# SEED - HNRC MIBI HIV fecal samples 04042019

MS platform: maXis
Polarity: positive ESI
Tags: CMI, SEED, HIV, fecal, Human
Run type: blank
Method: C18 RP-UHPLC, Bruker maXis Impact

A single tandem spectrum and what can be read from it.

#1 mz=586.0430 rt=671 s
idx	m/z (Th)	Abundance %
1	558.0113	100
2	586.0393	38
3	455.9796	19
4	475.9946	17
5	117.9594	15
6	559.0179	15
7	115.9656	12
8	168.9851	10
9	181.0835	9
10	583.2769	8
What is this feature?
Losses from the precursor: C2H4 to 558.0113. Ranked ion formulas (unconfirmed): C15H23N3NaO16P2+ (92% of fragment height). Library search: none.
